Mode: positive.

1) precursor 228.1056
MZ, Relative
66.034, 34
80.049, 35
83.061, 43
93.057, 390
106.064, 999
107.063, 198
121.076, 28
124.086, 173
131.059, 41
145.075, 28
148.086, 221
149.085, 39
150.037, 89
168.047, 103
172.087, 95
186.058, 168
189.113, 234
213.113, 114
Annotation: C11H18NO2S+; most likely C11H17NO2S as [M+H]+. No structure assigned. Confidence 0.86. Retention 12.2 min.
Ranked candidates for C11H17NO2S [M+H]+: 0.16 N-(2-propan-2-ylsulfonylethyl)aniline, CC(C)S(=O)(=O)CCNc1ccccc1; 0.84 other
Peak formulas, by exact mass: 186.058: C8H12NO2S+ loss of C3H6; 168.047: C8H10NOS+ loss of C3H8O; 150.037: C8H8NS+ loss of C3H10O2; 106.064: C7H8N+; 93.057: C6H7N+•

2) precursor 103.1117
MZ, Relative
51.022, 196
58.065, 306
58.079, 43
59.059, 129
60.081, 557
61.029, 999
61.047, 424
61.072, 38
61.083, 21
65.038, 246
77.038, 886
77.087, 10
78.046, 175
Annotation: Ion formula C6H15O+; adduct and structure open. This scan alone may not settle the call. Some main peaks are unassigned, so the spectrum may be mixed. Retention 12.2 min.

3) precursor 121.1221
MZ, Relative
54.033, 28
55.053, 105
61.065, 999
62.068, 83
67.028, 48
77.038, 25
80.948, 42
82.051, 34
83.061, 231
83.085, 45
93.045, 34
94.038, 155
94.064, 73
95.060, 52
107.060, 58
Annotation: Tentative composition C6H17O2+. This ion alone may not settle the call. Confidence 0.74. Retention 12.2 min.
Peak formulas, by exact mass: 61.065: C3H9O+ loss of C3H8O

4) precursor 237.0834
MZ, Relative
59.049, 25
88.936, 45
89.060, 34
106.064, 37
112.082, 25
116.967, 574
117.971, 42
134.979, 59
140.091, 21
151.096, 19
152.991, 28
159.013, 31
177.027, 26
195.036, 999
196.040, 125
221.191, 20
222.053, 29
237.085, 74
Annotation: Reads as calcium adduct ion (CaC8H21O3S+). Confidence 0.93. Retention 12.3 min.

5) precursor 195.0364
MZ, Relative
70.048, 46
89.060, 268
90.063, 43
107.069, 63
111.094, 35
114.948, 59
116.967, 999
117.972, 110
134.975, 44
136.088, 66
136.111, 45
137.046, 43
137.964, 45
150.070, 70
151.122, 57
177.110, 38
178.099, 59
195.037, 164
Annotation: Reads as inorganic or metal-containing ion. This scan alone may not settle the call. Confidence 0.78. Retention 12.4 min.

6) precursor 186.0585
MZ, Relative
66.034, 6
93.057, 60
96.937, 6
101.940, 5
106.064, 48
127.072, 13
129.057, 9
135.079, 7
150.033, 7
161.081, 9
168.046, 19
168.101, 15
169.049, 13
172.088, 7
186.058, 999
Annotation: Ion formula C8H12NO2S+; adduct and structure open. This scan alone may not settle the call. Retention 12.6 min.

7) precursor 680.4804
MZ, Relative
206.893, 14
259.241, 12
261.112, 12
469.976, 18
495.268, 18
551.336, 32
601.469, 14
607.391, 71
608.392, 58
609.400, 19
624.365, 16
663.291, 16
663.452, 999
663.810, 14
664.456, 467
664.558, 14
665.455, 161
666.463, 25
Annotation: [M+NH4]+ of C42H63O4P, probably Tris(2,4-di-tert-butylphenyl)phosphate, CC(C)(C)c1ccc(OP(=O)(Oc2ccc(C(C)(C)C)cc2C(C)(C)C)Oc2ccc(C(C)(C)C)cc2C(C)(C)C)c(C(C)(C)C)c1. Likely class: Organic phosphoric acids and derivatives. This scan alone may not settle the call. Confidence 0.75. Retention 12.6 min.
Ranked candidates for C42H63O4P [M+NH4]+: 0.75 Tris(2,4-di-tert-butylphenyl)phosphate, CC(C)(C)c1ccc(OP(=O)(Oc2ccc(C(C)(C)C)cc2C(C)(C)C)Oc2ccc(C(C)(C)C)cc2C(C)(C)C)c(C(C)(C)C)c1; 0.25 other
Peak formulas, by exact mass: 665.455: C41H64NO4P+•; 663.452: C42H64O4P+ loss of NH3; 607.391: C38H56O4P+ loss of C4H11N

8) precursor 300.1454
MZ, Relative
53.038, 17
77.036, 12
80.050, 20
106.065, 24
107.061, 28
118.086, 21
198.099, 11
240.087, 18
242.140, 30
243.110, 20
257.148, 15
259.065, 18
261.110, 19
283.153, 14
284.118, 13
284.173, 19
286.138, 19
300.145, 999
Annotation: By mass alone: 118.086 C5H12NO2+, 106.065 C7H8N+, 53.038 C4H5+. Retention 12.7 min.

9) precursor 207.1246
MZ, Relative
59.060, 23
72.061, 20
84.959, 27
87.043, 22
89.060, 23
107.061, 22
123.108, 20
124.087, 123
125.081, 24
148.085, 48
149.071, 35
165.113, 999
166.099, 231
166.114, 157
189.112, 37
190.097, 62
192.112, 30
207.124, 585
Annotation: C10H15N4O+; most likely C10H14N4O as [M+H]+. No structure assigned. Confidence 0.83. Retention 12.7 min.
Peak formulas, by exact mass: 207.124: C10H15N4O+ (precursor); 190.097: C10H12N3O+ loss of NH3; 165.113: C8H13N4+ loss of C2H2O; 124.087: C6H10N3+ loss of C4H5NO

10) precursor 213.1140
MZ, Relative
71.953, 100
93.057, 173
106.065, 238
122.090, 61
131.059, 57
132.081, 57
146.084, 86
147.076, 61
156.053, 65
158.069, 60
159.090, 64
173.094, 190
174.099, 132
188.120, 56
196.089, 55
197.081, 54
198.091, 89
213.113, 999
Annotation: Tentative composition C12H13N4+. Retention 12.8 min.

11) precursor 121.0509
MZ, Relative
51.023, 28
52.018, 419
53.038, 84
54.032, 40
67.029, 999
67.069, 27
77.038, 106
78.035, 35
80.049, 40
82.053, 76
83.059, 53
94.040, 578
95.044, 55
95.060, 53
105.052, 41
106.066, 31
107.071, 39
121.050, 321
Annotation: [M+H]+ of C5H4N4; a weak lead is Purine, c1ncc2nc[nH]c2n1 or something close to it. Confidence 0.58. Retention 12.8 min.
Ranked candidates for C5H4N4 [M+H]+: 0.40 Purine, c1ncc2nc[nH]c2n1; 0.60 other
Peak formulas, by exact mass: 121.050: C5H5N4+ (precursor); 94.040: C4H4N3+ loss of HCN; 67.029: C3H3N2+ loss of C2H2N2; 52.018: C3H2N+ loss of C2H3N3

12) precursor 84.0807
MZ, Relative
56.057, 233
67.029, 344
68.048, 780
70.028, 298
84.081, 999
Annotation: Tentative composition C5H10N+. This scan alone may not settle the call. Retention 12.8 min.

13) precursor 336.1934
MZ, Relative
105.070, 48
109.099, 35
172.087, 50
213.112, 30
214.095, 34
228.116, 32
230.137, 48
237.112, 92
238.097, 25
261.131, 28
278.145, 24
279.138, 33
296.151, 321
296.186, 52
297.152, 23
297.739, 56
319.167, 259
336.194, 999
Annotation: Neutral losses: NH3 to 319.167. By mass alone: 172.087 C10H10N3+, 105.070 C8H9+. Retention 12.9 min.

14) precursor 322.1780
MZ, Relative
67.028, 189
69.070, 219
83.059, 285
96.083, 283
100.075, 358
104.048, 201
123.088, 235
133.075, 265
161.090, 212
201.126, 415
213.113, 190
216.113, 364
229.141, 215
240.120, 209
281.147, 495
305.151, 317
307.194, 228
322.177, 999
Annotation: Neutral losses: NH3 to 305.151. By mass alone: 100.075 C5H10NO+, 69.070 C5H9+. Retention 13.1 min.

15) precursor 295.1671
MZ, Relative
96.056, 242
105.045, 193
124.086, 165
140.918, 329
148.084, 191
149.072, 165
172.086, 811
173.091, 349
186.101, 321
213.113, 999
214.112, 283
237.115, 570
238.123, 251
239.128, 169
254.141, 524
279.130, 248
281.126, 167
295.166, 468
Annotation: Tentative composition C16H19N6+. Retention 13.1 min.

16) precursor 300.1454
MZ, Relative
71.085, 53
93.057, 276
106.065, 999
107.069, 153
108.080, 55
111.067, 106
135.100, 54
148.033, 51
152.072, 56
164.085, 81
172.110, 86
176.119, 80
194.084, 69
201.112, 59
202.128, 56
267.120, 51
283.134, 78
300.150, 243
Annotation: By mass alone: 106.065 C7H8N+, 71.085 C5H11+. Retention 13.1 min.

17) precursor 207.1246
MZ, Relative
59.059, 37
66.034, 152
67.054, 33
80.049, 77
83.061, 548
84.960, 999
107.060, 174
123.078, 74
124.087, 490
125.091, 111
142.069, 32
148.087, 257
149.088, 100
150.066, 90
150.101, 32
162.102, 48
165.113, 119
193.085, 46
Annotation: Ion formula C10H15N4O+; adduct and structure open. Confidence 0.91. Retention 13.2 min.
Peak formulas, by exact mass: 165.113: C8H13N4+ loss of C2H2O; 162.102: C9H12N3+ loss of CH3NO; 150.066: C7H8N3O+ loss of C3H7N; 148.087: C8H10N3+ loss of C2H5NO; 124.087: C6H10N3+ loss of C4H5NO; 107.060: C6H7N2+; 83.061: C4H7N2+; 80.049: C5H6N+; 66.034: C4H4N+

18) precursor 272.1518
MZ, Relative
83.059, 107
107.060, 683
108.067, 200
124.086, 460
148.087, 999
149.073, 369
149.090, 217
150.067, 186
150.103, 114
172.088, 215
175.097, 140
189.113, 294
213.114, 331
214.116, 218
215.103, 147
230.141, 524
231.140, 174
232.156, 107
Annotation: Neutral losses: C2H2O to 230.141. By mass alone: 150.103 C8H12N3+, 148.087 C8H10N3+, 124.086 C6H10N3+, 107.060 C6H7N2+. Retention 13.3 min.

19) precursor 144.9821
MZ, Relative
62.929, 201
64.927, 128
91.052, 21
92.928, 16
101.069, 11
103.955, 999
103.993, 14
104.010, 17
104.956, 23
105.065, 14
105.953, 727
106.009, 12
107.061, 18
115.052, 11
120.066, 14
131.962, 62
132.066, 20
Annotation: Reads as inorganic or metal-containing ion. Confidence 0.80. Retention 13.3 min.

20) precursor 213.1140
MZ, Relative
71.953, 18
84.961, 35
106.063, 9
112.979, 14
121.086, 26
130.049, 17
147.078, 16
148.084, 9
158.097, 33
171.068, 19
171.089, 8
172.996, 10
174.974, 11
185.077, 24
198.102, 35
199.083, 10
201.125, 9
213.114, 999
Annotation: Tentative composition C12H13N4+. This scan alone may not settle the call. Retention 13.3 min.

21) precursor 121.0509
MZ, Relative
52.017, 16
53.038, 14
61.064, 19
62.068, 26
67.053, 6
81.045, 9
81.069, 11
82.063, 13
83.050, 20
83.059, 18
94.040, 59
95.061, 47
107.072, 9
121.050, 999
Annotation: C5H5N4+; most likely C5H4N4 as [M+H]+. No structure assigned. Retention 13.4 min.

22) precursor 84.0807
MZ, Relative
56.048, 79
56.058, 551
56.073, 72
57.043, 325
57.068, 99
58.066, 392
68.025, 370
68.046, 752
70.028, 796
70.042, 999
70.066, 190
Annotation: Ion formula C5H10N+; adduct and structure open. This scan alone may not settle the call. Some main peaks are unassigned, so the spectrum may be mixed. Retention 13.4 min.

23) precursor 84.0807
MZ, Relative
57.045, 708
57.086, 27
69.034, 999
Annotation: Tentative composition C5H10N+. This scan alone may not settle the call. Some main peaks are unassigned, so the spectrum may be mixed. Retention 13.4 min.

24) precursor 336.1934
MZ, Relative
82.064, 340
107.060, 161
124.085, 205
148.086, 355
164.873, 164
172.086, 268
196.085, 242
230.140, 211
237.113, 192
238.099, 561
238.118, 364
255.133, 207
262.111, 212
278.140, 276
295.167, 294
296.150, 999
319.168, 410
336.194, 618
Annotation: Tentative composition C18H22N7+. This scan alone may not settle the call. Retention 13.5 min.

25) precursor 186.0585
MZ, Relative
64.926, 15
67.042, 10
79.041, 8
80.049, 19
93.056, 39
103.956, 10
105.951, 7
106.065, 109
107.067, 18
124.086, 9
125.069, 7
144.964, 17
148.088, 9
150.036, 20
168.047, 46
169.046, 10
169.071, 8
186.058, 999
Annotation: C8H12NO2S+; most likely C8H11NO2S as [M+H]+. No structure assigned. Likely class: Pyridines and derivatives. This scan alone may not settle the call. Confidence 0.93. Retention 13.6 min.
Peak formulas, by exact mass: 186.058: C8H12NO2S+ (precursor); 168.047: C8H10NOS+ loss of H2O; 106.065: C7H8N+ loss of CH4O2S; 93.056: C6H7N+•; 80.049: C5H6N+

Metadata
Organism or sample type: Mus musculus
Method: lipidomics CSH positive MS/MS
Material: gastric corpus isolated glands
Data set: Metabolomics Workbench ST000354 - GNPS - Metabolite comparison of mouse gastric tissue and glands
Keywords: Metabolomics Workbench, ST000354
